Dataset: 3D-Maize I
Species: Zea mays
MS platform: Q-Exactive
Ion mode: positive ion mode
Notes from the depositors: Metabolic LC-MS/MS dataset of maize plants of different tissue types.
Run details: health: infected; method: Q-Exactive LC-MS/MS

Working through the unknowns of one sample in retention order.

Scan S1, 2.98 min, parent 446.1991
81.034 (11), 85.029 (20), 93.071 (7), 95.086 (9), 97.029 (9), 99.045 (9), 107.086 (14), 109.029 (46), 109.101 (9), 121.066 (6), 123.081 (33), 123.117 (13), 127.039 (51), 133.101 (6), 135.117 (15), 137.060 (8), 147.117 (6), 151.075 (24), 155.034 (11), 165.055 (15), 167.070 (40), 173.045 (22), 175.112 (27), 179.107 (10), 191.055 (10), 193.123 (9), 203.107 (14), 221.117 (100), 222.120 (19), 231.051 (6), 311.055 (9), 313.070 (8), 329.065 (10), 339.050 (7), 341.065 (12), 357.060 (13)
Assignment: Tentative composition C18H33NNaO10+. Another ion of the same compound would help confirm this. Confidence 0.80.
Peak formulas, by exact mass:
- 231.051: C9H11O7+
- 221.117: C13H17O3+
- 203.107: C13H15O2+
- 193.123: C12H17O2+
- 191.055: C7H11O6+
- 179.107: C11H15O2+
- 175.112: C12H15O+
- 173.045: C7H9O5+
- 167.070: C9H11O3+
- 165.055: C9H9O3+
- 155.034: C7H7O4+
- 151.075: C9H11O2+
- 147.117: C11H15+
- 137.060: C8H9O2+
- 135.117: C10H15+
- 133.101: C10H13+
- 127.039: C6H7O3+
- 123.117: C9H15+
- 123.081: C8H11O+
- 109.101: C8H13+
- 109.029: C6H5O2+
- 107.086: C8H11+
- 99.045: C5H7O2+
- 97.029: C5H5O2+
- 95.086: C7H11+
- 93.071: C7H9+
- 85.029: C4H5O2+
- 81.034: C5H5O+

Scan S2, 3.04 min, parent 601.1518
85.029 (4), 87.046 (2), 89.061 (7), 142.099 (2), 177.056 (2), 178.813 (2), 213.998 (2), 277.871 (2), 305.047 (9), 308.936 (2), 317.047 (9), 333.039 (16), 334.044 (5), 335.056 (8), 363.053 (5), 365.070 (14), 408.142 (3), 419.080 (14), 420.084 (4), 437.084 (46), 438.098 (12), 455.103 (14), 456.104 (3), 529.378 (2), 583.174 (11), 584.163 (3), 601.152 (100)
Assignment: [M+Na]+ of C27H30O14; probably isovitexin 2''-O-rhamnoside, CC1OC(OC2C(c3c(O)cc4oc(-c5ccc(O)cc5)cc(=O)c4c3O)OC(CO)C(O)C2O)C(O)C(O)C1O or a near isomer. Confidence 0.82.
Structure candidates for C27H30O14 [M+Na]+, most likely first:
- 0.07 isovitexin 2''-O-rhamnoside, CC1OC(OC2C(c3c(O)cc4oc(-c5ccc(O)cc5)cc(=O)c4c3O)OC(CO)C(O)C2O)C(O)C(O)C1O
- 0.04 Vitexin-2''-O-rhamnoside, CC1OC(OC2C(c3c(O)cc(O)c4c(=O)cc(-c5ccc(O)cc5)oc34)OC(CO)C(O)C2O)C(O)C(O)C1O
- 0.89 none of these
Peak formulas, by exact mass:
- 601.152: precursor
- 437.084: C21H18NaO9+
- 419.080: C14H20NaO13+
- 363.053: C11H16NaO12+
- 335.056: C19H11O6+
- 333.039: C17H10NaO6+
- 317.047: C10H14NaO10+
- 305.047: C9H14NaO10+
- 89.061: C4H9O2+
- 85.029: C4H5O2+

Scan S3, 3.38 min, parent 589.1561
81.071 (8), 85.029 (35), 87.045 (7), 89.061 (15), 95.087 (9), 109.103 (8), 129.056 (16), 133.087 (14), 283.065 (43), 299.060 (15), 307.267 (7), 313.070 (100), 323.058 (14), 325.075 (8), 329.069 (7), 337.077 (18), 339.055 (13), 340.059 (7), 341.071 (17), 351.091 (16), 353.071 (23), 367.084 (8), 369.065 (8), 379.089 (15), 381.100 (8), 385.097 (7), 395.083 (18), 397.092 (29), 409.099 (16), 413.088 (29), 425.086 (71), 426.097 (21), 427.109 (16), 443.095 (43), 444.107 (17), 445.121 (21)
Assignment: Tentative composition C28H29O14+. Confidence 0.81.
Peak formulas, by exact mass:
- 444.107: C22H20O10+•
- 426.097: C22H18O9+•
- 425.086: C22H17O9+
- 413.088: C21H17O9+
- 409.099: C15H21O13+
- 397.092: C21H17O8+
- 395.083: C14H19O13+
- 385.097: C13H21O13+
- 379.089: C14H19O12+
- 369.065: C12H17O13+
- 353.071: C12H17O12+
- 351.091: C13H19O11+
- 341.071: C11H17O12+
- 339.055: C11H15O12+
- 337.077: C12H17O11+
- 313.070: C17H13O6+
- 299.060: C9H15O11+
- 87.045: C4H7O2+
- 85.029: C4H5O2+
- 81.071: C6H9+

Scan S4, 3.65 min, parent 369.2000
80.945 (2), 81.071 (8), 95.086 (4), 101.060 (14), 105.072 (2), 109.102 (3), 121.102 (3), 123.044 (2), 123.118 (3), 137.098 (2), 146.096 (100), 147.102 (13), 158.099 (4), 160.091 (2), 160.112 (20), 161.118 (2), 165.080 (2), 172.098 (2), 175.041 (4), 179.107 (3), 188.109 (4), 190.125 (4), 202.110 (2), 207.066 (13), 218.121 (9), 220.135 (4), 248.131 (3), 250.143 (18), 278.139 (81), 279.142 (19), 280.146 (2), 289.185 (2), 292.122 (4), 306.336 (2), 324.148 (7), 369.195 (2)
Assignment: By mass alone: 160.112 C11H14N+, 146.096 C10H12N+, 101.060 C5H9O2+.

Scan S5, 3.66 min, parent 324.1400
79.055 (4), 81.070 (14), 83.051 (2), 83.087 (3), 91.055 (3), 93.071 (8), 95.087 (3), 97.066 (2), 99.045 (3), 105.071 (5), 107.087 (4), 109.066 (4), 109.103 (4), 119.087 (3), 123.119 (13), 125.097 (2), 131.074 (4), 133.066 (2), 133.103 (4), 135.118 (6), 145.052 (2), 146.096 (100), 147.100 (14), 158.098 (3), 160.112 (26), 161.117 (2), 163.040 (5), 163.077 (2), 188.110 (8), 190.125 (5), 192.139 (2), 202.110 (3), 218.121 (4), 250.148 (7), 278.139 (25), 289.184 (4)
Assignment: By mass alone: 160.112 C11H14N+, 146.096 C10H12N+, 81.070 C6H9+.

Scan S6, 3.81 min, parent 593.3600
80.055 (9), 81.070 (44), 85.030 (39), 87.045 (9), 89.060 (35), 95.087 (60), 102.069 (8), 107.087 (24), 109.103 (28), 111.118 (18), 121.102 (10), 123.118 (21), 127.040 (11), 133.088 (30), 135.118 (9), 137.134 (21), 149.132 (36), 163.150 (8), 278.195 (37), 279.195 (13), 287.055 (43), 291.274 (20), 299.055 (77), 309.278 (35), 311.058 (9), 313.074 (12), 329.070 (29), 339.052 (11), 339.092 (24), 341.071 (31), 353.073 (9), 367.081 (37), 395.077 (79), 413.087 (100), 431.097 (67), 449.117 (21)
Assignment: By mass alone: 149.132 C11H17+, 89.060 C4H9O2+, 81.070 C6H9+. Possible markers: 89.060 (polyethylene glycol unit).

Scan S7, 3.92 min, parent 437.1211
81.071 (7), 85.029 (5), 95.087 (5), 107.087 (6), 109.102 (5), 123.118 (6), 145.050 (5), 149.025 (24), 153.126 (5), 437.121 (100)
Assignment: Tentative composition C22H22NaO8+. A better scan would help confirm this.

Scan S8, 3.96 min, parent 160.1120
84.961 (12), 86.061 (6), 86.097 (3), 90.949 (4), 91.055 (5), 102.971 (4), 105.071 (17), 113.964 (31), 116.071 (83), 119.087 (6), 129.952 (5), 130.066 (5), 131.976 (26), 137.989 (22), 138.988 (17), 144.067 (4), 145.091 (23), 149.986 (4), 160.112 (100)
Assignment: Tentative composition C11H14N+. May be an in-source fragment. Much of the strong signal is not assigned to this ion.

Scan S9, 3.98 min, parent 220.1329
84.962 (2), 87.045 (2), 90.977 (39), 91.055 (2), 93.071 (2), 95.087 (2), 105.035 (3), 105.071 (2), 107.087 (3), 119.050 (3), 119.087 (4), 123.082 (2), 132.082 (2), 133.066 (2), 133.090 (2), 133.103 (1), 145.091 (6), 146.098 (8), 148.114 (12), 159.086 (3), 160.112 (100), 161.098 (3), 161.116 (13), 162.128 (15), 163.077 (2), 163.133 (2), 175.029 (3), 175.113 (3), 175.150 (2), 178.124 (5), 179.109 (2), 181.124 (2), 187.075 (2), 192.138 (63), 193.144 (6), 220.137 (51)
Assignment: Mass differences fit CO to 192.138, C2H4O2 to 160.112. By mass alone: 162.128 C11H16N+, 160.112 C11H14N+.

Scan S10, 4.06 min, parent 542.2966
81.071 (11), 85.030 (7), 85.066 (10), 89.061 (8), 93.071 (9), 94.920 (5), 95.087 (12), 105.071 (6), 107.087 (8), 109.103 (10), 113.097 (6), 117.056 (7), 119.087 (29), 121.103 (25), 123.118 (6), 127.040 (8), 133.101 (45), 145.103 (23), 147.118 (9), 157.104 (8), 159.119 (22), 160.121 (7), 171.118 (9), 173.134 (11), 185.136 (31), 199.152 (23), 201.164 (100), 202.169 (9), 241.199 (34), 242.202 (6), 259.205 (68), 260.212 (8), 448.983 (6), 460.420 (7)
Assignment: By mass alone: 133.101 C10H13+, 117.056 C5H9O3+, 107.087 C8H11+, 105.071 C8H9+.

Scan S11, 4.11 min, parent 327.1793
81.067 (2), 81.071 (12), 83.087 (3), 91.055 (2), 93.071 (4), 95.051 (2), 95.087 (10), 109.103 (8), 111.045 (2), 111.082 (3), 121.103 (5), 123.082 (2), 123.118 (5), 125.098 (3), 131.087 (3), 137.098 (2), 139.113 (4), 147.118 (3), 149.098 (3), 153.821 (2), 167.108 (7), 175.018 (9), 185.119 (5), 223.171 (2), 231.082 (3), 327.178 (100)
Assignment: By mass alone: 131.087 C10H11+, 91.055 C7H7+. Possible markers: 91.055 (benzyl or tropylium).

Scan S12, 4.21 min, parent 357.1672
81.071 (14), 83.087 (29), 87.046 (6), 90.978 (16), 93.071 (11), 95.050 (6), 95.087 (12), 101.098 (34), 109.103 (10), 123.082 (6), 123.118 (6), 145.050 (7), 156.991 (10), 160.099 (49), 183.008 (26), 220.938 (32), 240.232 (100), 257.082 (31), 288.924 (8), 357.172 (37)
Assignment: By mass alone: 123.118 C9H15+, 95.050 C6H7O+.

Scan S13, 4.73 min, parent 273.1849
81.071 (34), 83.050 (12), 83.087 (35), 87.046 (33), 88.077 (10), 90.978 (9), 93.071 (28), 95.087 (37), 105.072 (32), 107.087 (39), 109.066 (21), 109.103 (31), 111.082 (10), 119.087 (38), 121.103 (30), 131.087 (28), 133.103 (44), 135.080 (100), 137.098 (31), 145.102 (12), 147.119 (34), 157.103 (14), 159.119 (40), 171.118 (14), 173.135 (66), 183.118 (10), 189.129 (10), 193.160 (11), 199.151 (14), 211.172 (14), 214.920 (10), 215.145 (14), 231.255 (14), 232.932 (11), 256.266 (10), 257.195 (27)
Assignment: The ion is C18H25O2+.

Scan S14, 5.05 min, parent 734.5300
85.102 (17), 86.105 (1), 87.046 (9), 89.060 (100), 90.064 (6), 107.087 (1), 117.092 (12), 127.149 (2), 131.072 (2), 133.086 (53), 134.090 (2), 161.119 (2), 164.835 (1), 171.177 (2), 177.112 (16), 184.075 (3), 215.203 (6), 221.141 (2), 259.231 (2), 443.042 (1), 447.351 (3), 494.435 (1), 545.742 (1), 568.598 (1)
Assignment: [M+NH4]+ of C35H72O14; a weak lead is CCCCCCCCCOCCOCCOCCOCCOCCOCCOCCOCCOCCOCCOCCOCCOCCO or something close to it. Confidence 0.52.
Structure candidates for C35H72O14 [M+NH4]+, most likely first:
- 0.40 CCCCCCCCCOCCOCCOCCOCCOCCOCCOCCOCCOCCOCCOCCOCCOCCO
- 0.60 none of these
Peak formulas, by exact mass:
- 177.112: C8H17O4+
- 133.086: C6H13O3+
- 117.092: C6H13O2+
- 89.060: C4H9O2+
- 85.102: C6H13+

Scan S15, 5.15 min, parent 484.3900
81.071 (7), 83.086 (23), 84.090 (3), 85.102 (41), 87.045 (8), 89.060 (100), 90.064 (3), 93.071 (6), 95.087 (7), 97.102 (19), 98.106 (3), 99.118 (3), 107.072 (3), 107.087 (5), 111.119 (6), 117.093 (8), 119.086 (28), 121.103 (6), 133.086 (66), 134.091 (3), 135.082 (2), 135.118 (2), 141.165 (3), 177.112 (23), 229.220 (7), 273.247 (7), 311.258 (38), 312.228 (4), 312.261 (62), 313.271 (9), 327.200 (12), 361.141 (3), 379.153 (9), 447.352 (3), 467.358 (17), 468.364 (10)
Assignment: By mass alone: 133.086 C6H13O3+, 119.086 C9H11+, 97.102 C7H13+, 89.060 C4H9O2+, 85.102 C6H13+, 83.086 C6H11+. Possible markers: 133.086 (polyethylene glycol unit), 89.060 (polyethylene glycol unit).
